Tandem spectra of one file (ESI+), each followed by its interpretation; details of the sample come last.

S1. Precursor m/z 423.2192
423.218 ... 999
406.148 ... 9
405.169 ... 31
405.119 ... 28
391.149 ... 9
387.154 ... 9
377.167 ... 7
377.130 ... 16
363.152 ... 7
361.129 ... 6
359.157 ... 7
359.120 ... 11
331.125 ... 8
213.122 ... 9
The ion is C17H36NaO10+. Another ion of the same compound would help confirm this. RT 179 s.

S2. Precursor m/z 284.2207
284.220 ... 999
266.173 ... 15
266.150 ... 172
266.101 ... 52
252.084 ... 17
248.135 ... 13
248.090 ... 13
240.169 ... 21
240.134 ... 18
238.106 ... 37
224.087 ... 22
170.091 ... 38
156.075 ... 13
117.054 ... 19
Best ion formula, uncertain: C16H30NO3+. The call may need more than this one scan. RT 181 s.

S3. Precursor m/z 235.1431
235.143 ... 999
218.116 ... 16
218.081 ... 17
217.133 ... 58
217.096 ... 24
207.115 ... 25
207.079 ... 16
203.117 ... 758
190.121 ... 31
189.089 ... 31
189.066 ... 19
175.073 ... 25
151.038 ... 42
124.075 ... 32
Best ion formula, uncertain: C13H19N2O2+. (p = 0.84). RT 185 s.
Peaks:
235.143 precursor
203.117 C12H15N2O+
190.121 C12H16NO+
189.089 C12H13O2+
124.075 C7H10NO+

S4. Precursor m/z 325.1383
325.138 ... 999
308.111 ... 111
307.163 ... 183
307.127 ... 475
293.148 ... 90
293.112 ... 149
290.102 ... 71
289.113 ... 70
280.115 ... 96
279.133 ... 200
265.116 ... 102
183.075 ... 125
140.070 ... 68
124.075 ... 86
Ion C15H21N2O6+, likely [M+H]+ of C15H20N2O6; structure open. (p = 0.76). RT 186 s.
Peaks:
325.138 precursor
308.111 C15H18NO6+
307.127 C15H19N2O5+
280.115 C14H18NO5+
279.133 C14H19N2O4+
265.116 C13H17N2O4+
183.075 C8H11N2O3+
140.070 C7H10NO2+
124.075 C7H10NO+

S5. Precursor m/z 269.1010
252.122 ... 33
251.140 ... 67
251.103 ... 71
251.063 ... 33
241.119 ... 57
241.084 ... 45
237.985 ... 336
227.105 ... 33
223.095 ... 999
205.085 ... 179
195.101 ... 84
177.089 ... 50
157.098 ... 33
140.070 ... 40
Ion C13H17O6+, likely [M+H]+ of C13H16O6; structure open. (p = 0.83). RT 190 s.
Peaks:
223.095 C12H15O4+
205.085 C12H13O3+
195.101 C11H15O3+
177.089 C11H13O2+

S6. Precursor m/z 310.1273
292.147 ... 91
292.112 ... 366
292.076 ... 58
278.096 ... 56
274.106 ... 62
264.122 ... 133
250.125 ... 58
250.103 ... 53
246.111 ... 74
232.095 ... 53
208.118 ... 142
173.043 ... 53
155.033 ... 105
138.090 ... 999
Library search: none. No formula scored well. Neutral losses: CH2O2 to 264.122. By mass alone: 173.043 C7H9O5+, 155.033 C7H7O4+, 138.090 C8H12NO+. RT 214 s.

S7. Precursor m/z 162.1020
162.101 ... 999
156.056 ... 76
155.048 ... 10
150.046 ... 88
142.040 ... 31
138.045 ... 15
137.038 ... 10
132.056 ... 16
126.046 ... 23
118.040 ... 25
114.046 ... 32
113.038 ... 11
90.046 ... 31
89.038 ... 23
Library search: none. No formula scored well. By mass alone: 89.038 C7H5+. RT 216 s.

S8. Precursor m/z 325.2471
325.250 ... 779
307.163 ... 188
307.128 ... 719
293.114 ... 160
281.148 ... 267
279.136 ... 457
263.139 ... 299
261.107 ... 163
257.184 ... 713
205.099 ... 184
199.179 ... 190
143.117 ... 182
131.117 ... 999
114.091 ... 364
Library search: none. No formula scored well. Neutral losses: C5H8 to 257.184. By mass alone: 143.117 C7H15N2O+, 131.117 C6H15N2O+, 114.091 C6H12NO+. RT 219 s.

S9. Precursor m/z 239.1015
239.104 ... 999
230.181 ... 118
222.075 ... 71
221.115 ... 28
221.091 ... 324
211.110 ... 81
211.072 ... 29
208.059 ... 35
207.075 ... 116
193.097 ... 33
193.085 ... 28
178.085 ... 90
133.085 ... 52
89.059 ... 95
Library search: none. No formula scored well. Neutral losses: NH3 to 222.075, H2O to 221.091, CH5N to 208.059, CH4O to 207.075. By mass alone: 133.085 C6H13O3+, 89.059 C4H9O2+. Possible markers: 133.085 (polyethylene glycol unit), 89.059 (polyethylene glycol unit). RT 223 s.

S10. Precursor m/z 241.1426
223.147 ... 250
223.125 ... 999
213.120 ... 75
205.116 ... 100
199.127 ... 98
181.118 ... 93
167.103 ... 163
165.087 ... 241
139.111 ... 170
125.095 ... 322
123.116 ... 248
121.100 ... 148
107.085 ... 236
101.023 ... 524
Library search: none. No formula scored well. By mass alone: 139.111 C9H15O+, 125.095 C8H13O+, 123.116 C9H15+, 121.100 C9H13+, 107.085 C8H11+, 101.023 C4H5O3+. RT 235 s.

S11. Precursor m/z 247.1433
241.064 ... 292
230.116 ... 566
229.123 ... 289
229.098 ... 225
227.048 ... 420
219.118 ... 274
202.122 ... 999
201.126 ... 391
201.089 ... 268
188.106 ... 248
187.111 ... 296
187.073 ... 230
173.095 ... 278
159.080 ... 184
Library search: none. No formula scored well. Neutral losses: NH3 to 230.116, CH3NO to 202.122. RT 264 s.

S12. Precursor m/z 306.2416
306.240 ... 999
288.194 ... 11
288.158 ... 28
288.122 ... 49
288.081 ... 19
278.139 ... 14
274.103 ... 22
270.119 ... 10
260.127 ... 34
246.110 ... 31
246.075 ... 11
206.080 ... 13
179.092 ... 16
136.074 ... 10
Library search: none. No formula scored well. By mass alone: 136.074 C8H10NO+. Possible markers: 136.074 (tyrosine immonium). RT 268 s.

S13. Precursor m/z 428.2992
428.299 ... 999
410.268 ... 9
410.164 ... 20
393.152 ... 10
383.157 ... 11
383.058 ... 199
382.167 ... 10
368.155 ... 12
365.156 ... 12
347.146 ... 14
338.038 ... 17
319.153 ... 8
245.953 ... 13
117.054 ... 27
Best ion formula, uncertain: C23H42NO6+. The call may need more than this one scan. RT 271 s.

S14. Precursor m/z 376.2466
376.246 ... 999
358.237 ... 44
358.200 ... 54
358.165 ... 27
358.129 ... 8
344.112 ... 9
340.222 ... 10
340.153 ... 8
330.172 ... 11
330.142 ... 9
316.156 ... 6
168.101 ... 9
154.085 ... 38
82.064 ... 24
The ion is C22H34NO4+. This scan alone may not settle the call. RT 286 s.

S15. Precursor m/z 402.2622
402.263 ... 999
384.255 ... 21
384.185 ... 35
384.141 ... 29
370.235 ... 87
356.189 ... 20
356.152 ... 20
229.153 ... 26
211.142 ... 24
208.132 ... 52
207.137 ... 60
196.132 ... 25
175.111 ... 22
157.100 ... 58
Best ion formula, uncertain: C24H36NO4+. (p = 0.79). RT 302 s.
Peaks:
402.263 precursor
370.235 C23H32NO3+
208.132 C12H18NO2+
207.137 C13H19O2+
196.132 C11H18NO2+
175.111 C12H15O+
157.100 C12H13+

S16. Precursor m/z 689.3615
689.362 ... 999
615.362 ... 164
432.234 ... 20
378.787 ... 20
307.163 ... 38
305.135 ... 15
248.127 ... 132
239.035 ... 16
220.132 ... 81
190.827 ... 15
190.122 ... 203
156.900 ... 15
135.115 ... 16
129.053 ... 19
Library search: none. Formula candidates: C36H53N2O11+ 0.26. RT 304 s.

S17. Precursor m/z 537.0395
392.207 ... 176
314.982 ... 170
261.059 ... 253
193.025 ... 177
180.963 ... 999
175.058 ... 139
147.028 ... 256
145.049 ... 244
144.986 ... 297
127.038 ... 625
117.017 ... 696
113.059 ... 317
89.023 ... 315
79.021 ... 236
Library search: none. No formula scored well. By mass alone: 147.028 C5H7O5+, 145.049 C6H9O4+, 127.038 C6H7O3+, 117.017 C4H5O4+, 113.059 C6H9O2+, 89.023 C3H5O3+. RT 311 s.

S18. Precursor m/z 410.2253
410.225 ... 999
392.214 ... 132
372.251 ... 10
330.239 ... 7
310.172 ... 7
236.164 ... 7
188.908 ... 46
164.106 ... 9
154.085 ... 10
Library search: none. No formula scored well. Neutral losses: H2O to 392.214. By mass alone: 164.106 C10H14NO+, 154.085 C8H12NO2+. RT 323 s.

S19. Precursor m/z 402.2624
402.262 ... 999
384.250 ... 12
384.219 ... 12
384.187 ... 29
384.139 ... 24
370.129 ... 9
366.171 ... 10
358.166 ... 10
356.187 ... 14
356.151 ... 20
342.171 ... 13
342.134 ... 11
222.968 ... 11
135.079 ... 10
Best ion formula, uncertain: C24H36NO4+. RT 331 s.

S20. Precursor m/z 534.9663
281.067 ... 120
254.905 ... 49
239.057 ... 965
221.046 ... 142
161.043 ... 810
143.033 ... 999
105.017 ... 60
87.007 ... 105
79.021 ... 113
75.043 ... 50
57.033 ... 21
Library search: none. No formula scored well. By mass alone: 161.043 C6H9O5+, 143.033 C6H7O4+, 105.017 C3H5O4+, 87.007 C3H3O3+. RT 338 s.

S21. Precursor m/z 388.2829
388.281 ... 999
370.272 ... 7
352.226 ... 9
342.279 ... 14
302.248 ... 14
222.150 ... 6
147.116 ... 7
Best ion formula, uncertain: C24H38NO3+. RT 344 s.

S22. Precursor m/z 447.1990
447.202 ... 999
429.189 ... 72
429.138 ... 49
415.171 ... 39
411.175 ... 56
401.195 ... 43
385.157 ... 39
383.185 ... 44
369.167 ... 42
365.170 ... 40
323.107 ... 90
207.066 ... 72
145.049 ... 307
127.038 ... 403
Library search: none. Formula candidates: C23H28N4NaO4+ 0.17. By mass alone: 145.049 C6H9O4+, 127.038 C6H7O3+. RT 350 s.

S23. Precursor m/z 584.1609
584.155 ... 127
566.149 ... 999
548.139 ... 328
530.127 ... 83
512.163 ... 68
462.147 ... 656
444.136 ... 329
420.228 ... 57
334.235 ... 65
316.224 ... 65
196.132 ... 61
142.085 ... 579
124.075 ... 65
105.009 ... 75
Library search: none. No formula scored well. Neutral losses: H2O to 566.149, 2 H2O to 548.139. By mass alone: 142.085 C7H12NO2+, 124.075 C7H10NO+. RT 353 s.

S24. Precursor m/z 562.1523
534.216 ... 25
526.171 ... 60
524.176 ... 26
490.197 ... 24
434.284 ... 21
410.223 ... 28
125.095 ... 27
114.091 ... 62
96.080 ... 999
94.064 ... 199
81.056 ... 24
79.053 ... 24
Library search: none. No formula scored well. By mass alone: 114.091 C6H12NO+, 96.080 C6H10N+, 94.064 C6H8N+. RT 357 s.

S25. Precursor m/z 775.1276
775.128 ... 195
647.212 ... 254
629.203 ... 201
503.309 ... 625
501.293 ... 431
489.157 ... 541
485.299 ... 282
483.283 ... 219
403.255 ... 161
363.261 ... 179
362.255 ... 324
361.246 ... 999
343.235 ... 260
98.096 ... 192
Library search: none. No formula scored well. By mass alone: 98.096 C6H12N+. RT 359 s.

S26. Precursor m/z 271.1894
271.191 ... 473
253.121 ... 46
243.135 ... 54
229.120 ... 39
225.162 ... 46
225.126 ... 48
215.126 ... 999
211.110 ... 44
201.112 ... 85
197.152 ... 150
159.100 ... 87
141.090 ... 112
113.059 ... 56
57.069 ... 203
Ion C15H27O4+, likely [M+H]+ of C15H26O4; structure open. (p = 0.86). RT 367 s.
Peaks:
271.191 precursor
215.126 C11H19O4+
201.112 C10H17O4+
197.152 C12H21O2+
159.100 C8H15O3+
141.090 C8H13O2+
113.059 C6H9O2+
57.069 C4H9+

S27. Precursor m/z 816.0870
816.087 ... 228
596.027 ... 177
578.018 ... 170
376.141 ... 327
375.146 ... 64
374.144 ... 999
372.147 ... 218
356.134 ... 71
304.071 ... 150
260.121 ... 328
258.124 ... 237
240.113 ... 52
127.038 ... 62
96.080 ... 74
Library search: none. No formula scored well. By mass alone: 127.038 C6H7O3+, 96.080 C6H10N+. RT 369 s.

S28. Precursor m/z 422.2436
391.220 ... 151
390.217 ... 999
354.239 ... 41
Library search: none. Formula candidates: C23H37NO4P+ 0.14. Neutral losses: CH4O to 390.217. RT 380 s.

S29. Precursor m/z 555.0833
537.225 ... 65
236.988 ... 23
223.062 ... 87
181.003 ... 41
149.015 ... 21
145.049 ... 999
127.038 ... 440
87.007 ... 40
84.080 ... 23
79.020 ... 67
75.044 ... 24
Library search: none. Formula candidates: C21H23N4O10S2+ 0.14. By mass alone: 145.049 C6H9O4+, 127.038 C6H7O3+. RT 384 s.

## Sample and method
Source given for the study: environmental samples
Mass spectrometer: LTQ Orbitrap Elite
Sample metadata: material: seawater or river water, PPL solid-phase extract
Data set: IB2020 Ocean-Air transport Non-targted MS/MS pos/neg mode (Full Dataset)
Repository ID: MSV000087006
